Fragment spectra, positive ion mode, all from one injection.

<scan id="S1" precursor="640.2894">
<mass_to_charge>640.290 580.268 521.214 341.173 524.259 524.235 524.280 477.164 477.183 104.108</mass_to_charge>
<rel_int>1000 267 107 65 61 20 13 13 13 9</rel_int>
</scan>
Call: Losses from the precursor: C2H4O2 to 580.268. Formula candidates: C30H46N3O10S+, score 0.09. Observed at 1.1 min.

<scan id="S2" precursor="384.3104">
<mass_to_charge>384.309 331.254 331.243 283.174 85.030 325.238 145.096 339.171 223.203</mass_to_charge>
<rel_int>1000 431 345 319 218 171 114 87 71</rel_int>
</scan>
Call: Best ion formula, uncertain: C22H42NO4+. Observed at 1.0 min.

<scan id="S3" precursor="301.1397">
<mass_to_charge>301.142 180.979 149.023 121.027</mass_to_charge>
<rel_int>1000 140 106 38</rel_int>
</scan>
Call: Best ion formula, uncertain: C16H22NaO4+. Confidence 0.51. Observed at 1.2 min.
Possible structures for C16H22O4 [M+Na]+ (probability): 0.30 Dibutyl phthalate, CCCCOC(=O)c1ccccc1C(=O)OCCCC | 0.70 not listed
Peak assignments: 301.142 = C16H22NaO4+ precursor | 149.023 = C8H5O3+ (loss of C8H17NaO) | 121.027 = C5H6NaO2+ (loss of C11H16O2)

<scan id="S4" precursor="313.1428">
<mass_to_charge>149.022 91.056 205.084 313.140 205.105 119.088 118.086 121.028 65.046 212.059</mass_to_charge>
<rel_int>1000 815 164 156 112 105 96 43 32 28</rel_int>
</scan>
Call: The ion is C19H21O4+. A better scan would help confirm this. Observed at 1.1 min.

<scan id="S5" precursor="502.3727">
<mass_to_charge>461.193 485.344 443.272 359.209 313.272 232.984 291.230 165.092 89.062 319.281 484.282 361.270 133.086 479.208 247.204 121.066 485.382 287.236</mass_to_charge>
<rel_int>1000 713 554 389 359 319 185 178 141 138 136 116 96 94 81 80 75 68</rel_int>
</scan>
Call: Best ion formula, uncertain: C27H52NO7+. A better scan would help confirm this. Observed at 1.5 min.

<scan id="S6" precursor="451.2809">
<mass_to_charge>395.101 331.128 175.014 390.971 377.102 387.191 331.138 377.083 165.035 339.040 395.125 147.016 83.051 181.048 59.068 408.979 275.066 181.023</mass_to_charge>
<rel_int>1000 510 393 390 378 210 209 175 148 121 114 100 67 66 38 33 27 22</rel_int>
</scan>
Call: The ion is C22H44O7P+. This ion alone may not settle the call. Some main peaks are unassigned, so the spectrum may be mixed. Observed at 1.1 min.

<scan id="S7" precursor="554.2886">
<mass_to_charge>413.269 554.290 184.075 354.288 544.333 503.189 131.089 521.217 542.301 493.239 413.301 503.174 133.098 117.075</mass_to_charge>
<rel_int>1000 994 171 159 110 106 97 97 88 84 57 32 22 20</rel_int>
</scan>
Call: Losses from the precursor: C2H8NO4P to 413.269. Formula candidates: C27H44N3O7S+, score 0.15. Observed at 1.3 min.

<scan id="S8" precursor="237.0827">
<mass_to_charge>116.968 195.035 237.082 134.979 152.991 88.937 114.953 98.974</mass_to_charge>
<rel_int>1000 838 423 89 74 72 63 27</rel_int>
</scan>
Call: Reads as calcium adduct ion (CaC8H21O3S+). Confidence 0.93. Observed at 1.1 min.

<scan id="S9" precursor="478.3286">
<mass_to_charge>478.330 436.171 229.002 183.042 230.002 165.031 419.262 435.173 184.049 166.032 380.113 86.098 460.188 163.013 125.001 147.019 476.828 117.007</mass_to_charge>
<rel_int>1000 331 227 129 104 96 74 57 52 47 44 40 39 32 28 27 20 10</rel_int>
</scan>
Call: Best ion formula, uncertain: C24H49NO6P+. Observed at 1.6 min.

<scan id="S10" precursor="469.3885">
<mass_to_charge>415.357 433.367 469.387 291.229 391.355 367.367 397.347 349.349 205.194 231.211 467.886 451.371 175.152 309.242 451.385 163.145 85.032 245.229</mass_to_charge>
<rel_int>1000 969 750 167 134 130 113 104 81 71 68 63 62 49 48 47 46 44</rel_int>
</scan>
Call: Losses from the precursor: 3 H2O to 415.357. Formula candidates: C28H53O5+, score 0.69. If right, neutral C28H52O5, [M+H]+. If C28H53O5+: fragment formulas: 433.367 C28H49O3+, 415.357 C28H47O2+, 397.347 C28H45O+, 309.242 C19H33O3+, 231.211 C17H27+. Observed at 1.6 min.

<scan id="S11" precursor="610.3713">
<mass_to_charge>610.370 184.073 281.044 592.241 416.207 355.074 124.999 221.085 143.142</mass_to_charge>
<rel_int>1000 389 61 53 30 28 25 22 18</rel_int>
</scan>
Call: C29H57NO10P+; most likely C29H56NO10P as [M+H]+. No structure assigned. Class: Glycerophospholipids. Confidence 0.87. Observed at 1.1 min.
Peak assignments: 610.370 = C29H57NO10P+ precursor | 416.207 = C16H35NO9P+ (loss of C13H22O) | 184.073 = C5H15NO4P+

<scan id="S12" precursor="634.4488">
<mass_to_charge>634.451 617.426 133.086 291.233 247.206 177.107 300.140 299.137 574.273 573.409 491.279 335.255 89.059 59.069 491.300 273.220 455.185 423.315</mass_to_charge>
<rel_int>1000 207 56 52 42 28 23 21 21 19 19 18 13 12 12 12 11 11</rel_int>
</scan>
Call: Likely Nonoxynol-9, CCCCCCCCCc1ccc(OCCOCCOCCOCCOCCOCCOCCOCCOCCO)cc1 (C33H60O10, [M+NH4]+). Confidence 0.83. Observed at 1.4 min.
Possible structures for C33H60O10 [M+NH4]+ (probability): 0.83 Nonoxynol-9, CCCCCCCCCc1ccc(OCCOCCOCCOCCOCCOCCOCCOCCOCCO)cc1 | 0.04 CCC(C)CC(C)(CC)c1ccc(OCCOCCOCCOCCOCCOCCOCCOCCOCCO)cc1 | 0.13 not listed
Peak assignments: 634.451 = C33H64NO10+ precursor | 617.426 = C33H61O10+ (loss of NH3) | 299.137 = C14H21NO6+• | 291.233 = C19H31O2+ from *CCOCCOc1ccc(CCCCCCCCC)cc1 | 247.206 = C17H27O+ from *CCOc1ccc(CCCCCCCCC)cc1 | 133.086 = C6H13O3+ from *CCOCCOCCO | 89.059 = C4H9O2+ from *CCOCCO

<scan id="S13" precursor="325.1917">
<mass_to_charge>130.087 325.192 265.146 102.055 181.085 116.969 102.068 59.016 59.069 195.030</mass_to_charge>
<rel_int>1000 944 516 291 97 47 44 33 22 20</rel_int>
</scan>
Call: Formula candidates: C20H25N2O2+, score 0.54. If C20H25N2O2+: main product ions: 130.087 C6H12NO2+, 102.055 C4H8NO2+. Observed at 1.1 min.

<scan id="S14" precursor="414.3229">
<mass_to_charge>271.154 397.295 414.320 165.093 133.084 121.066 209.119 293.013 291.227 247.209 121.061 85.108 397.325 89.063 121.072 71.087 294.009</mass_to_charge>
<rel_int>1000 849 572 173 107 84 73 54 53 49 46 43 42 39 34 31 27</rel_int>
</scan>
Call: Best ion formula, uncertain: C23H44NO5+. A better scan would help confirm this. Confidence 0.70. Observed at 1.6 min.
Possible structures for C23H40O5 [M+NH4]+ (probability): 0.26 CCCCCCC(C)(C)c1ccc(OCCOCCOCCOCCO)cc1 | 0.06 nonoxynol 4, CCCCCCCCCc1ccc(OCCOCCOCCOCCO)cc1 | 0.68 not listed
Peak assignments: 414.320 = C23H44NO5+ precursor | 397.295 = C23H41O5+ (loss of NH3) | 271.154 = C14H23O5+ (loss of C9H21N)

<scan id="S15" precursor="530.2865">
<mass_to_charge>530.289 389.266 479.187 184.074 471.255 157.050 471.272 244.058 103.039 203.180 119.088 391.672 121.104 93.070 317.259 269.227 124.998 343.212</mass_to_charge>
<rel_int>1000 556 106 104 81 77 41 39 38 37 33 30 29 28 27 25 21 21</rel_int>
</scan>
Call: Best ion formula, uncertain: C26H45NO8P+. This ion alone may not settle the call. Observed at 1.4 min.

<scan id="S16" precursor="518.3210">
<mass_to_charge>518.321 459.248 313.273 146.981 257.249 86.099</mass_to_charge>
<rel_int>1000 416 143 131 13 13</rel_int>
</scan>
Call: A weak lead: LPC 16:0, C24H50NO7P, [M+Na]+. Confidence 0.64. Observed at 1.5 min.
Peak assignments: 518.321 = C24H50NNaO7P+ precursor | 459.248 = C21H41NaO7P+ (loss of C3H9N)

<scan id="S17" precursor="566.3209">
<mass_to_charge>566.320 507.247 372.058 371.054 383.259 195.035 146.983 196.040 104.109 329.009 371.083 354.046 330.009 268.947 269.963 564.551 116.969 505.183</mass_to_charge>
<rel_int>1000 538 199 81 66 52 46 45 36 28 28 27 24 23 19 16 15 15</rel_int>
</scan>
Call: Probably LPC 20:4, C28H50NO7P, as [M+Na]+. This ion alone may not settle the call. Confidence 0.89. Observed at 1.2 min.
Peak assignments: 566.320 = C28H50NNaO7P+ precursor | 507.247 = C25H41NaO7P+ (loss of C3H9N) | 383.259 = C25H35O3+ (loss of C3H15NNaO4P)

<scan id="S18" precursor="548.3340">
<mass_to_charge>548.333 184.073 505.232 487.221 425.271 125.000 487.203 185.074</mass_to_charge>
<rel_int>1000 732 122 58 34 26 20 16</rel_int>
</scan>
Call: Best ion formula, uncertain: C27H51NO8P+. Confidence 0.82. Observed at 1.3 min.
Peak assignments: 548.333 = C27H51NO8P+ precursor | 184.073 = C5H15NO4P+

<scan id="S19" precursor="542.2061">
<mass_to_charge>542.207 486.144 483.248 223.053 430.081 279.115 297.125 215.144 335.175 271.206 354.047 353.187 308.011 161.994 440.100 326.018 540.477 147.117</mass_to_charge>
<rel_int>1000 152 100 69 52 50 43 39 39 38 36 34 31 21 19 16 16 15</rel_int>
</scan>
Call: Losses from the precursor: C4H8 to 486.144. Low-mass fragments fit 147.117 C11H15+. Observed at 1.5 min.

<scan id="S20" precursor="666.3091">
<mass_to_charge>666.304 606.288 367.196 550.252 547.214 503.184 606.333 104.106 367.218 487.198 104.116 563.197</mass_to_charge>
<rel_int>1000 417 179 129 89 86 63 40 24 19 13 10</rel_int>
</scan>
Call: Losses from the precursor: C2H4O2 to 606.288. Low-mass fragments fit 104.106 C5H14NO+. Observed at 1.3 min.

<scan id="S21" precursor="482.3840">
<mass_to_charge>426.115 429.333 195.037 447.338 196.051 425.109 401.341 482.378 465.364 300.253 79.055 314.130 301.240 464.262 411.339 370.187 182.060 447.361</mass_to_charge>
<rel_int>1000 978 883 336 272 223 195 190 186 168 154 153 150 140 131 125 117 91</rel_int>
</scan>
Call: The ion is C28H52NO5+. A better scan would help confirm this. Observed at 1.0 min.

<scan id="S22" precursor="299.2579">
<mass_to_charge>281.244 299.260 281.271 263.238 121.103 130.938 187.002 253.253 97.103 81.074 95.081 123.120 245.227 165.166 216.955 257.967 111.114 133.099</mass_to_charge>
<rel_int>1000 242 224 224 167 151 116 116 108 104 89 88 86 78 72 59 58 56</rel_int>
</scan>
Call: The ion is C18H35O3+. A better scan would help confirm this. Observed at 1.0 min.

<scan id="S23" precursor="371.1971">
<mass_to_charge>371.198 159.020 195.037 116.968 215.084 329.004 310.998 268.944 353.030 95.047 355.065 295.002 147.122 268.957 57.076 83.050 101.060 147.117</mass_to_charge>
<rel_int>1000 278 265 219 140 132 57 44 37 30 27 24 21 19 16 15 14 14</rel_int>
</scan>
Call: Low-mass fragments fit 101.060 C5H9O2+, 83.050 C5H7O+. Observed at 1.3 min.

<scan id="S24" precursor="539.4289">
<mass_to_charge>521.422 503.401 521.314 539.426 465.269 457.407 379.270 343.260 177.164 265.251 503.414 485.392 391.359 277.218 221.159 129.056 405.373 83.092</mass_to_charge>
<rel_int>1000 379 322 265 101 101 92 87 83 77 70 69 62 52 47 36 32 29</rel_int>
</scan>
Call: Best ion formula, uncertain: C32H59O6+. A better scan would help confirm this. Confidence 0.74. Observed at 1.6 min.
Possible structures for C32H58O6 [M+H]+ (probability): 0.10 13,20-dioxodotriacontanedioic acid, O=C(O)CCCCCCCCCCCC(=O)CCCCCCC(=O)CCCCCCCCCCCC(=O)O | 0.90 not listed
Peak assignments: 539.426 = C32H59O6+ precursor | 521.422 = C32H57O5+ (loss of H2O) | 457.407 = C31H53O2+ (loss of CH6O4) | 391.359 = C26H47O2+ (loss of C6H12O4) | 277.218 = C18H29O2+ | 177.164 = C13H21+

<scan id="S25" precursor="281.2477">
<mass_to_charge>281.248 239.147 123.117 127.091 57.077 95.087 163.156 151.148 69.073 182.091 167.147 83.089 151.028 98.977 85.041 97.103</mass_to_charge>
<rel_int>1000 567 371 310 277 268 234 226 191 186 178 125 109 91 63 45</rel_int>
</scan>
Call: Best ion formula, uncertain: C18H33O2+. Observed at 1.0 min.

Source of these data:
Sample origin: Homo sapiens
Method: QTOF positive mode
Material: plasma
Data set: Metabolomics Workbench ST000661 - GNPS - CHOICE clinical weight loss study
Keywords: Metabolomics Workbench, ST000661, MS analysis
